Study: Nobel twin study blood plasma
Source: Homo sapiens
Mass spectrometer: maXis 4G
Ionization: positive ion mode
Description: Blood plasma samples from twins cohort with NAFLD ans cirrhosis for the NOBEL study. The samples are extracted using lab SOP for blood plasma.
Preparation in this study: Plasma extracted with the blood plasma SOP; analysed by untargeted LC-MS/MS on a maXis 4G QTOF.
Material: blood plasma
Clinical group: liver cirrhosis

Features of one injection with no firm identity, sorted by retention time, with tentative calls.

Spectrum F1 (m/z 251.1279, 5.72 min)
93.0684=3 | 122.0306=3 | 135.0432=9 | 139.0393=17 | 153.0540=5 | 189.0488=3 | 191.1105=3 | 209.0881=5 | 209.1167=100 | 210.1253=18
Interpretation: Likely formula C14H18O4 ([M+H]+, ion C14H19O4+).
Peak assignments: 135.0432 C8H7O2+ | 139.0393 C7H7O3+ | 153.0540 C8H9O3+ | 209.1167 C12H17O3+ | 210.1253 C12H18O3+•

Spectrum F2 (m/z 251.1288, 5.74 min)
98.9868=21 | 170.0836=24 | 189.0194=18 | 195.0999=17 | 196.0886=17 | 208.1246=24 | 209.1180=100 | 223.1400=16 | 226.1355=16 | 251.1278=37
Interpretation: Ion formula C14H19O4+; adduct and structure open. This scan alone may not settle the call.

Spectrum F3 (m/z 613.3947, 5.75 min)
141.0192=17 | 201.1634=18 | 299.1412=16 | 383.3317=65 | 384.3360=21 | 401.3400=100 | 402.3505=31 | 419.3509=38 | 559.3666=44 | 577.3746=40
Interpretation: Likely formula C33H56O10 ([M+H]+, ion C33H57O10+).

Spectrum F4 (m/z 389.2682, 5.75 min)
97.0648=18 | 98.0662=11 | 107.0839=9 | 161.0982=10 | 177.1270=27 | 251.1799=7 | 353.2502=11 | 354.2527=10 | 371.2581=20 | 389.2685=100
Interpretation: Ion formula C24H37O4+; adduct and structure open.

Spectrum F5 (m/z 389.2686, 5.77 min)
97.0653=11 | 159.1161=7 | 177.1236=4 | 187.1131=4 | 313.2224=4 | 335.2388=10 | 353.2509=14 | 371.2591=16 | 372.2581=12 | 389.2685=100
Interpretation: Likely formula C24H36O4 ([M+H]+, ion C24H37O4+).

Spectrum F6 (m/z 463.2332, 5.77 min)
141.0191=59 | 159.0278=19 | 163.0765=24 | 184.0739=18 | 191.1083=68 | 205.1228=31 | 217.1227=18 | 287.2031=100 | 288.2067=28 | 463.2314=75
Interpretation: Best ion formula, uncertain: C25H35O8+. This scan alone may not settle the call.

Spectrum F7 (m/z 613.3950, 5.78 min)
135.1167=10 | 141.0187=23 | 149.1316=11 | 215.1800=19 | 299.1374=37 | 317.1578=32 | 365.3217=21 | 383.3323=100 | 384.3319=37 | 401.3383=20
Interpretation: Ion formula C33H57O10+; adduct and structure open. This scan alone may not settle the call.

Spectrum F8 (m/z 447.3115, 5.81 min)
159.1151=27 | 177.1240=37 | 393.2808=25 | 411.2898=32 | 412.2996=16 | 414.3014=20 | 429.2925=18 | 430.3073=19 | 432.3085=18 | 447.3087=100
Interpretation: Best ion formula, uncertain: C27H43O5+. This scan alone may not settle the call.

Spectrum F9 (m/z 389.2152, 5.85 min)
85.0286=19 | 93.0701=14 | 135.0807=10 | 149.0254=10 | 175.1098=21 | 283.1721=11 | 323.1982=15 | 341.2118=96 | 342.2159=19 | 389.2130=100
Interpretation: Best ion formula, uncertain: C23H33O3S+. This scan alone may not settle the call.
Peak assignments: 85.0286 C4H5O2+ | 93.0701 C7H9+ | 135.0807 C9H11O+ | 283.1721 C16H27O2S+ | 341.2118 C22H29O3+ | 389.2130 precursor
Candidates for C23H32O3S [M+H]+, with the chance of each: 7-thiomethylspironolactone, CSC1CC2=CC(=O)CCC2(C)C2CCC3(C)C(CCC34CCC(=O)O4)C12: 0.27 | CSC1CC(=O)C=C2CCC3C(CCC4(C)C3CCC43CCC(=O)O3)C21C: 0.03 | CSC1C=C2CC(=O)CCC2(C)C2CCC3(C)C(CCC34CCC(=O)O4)C12: 0.03 | CC(=O)SC1CC2=CC(=O)CCC2(C)C2CCC3(C)C(CCC34CCO4)C12: 0.03 | not listed: 0.64

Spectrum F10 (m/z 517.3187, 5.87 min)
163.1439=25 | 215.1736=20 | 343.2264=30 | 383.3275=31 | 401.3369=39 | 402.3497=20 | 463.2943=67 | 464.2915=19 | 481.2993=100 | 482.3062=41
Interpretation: Fragments with one fitting formula: 163.1439 C7H19N2O2+.

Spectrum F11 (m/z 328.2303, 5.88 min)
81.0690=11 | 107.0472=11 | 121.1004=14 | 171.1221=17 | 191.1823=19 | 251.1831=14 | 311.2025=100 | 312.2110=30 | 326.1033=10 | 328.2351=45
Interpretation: Best ion formula, uncertain: C18H34NO2S+.

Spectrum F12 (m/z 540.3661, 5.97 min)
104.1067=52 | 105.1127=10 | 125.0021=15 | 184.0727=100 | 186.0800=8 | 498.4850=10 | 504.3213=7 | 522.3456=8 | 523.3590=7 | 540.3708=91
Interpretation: Tentative formulas, best first: C26H55NO8P+ (49% of fragment height). Fragments with one fitting formula: 104.1067 C5H14NO+. Possible markers: 104.1067 (choline).

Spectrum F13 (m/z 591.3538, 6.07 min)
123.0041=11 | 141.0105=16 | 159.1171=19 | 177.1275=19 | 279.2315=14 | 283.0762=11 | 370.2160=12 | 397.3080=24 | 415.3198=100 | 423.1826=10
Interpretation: Best ion formula, uncertain: C33H51O9+. This scan alone may not settle the call.
Peak assignments: 159.1171 C12H15+ | 177.1275 C12H17O+ | 279.2315 C18H31O2+ | 415.3198 C27H43O3+

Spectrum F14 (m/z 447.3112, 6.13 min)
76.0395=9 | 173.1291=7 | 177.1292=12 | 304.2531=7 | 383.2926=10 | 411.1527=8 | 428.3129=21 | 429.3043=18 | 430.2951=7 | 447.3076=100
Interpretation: Best ion formula, uncertain: C27H43O5+. This scan alone may not settle the call.

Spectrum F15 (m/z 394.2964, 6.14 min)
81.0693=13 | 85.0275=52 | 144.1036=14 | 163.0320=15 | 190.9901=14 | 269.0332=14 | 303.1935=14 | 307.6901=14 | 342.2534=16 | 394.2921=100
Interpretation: Fragments with one fitting formula: 81.0693 C6H9+.
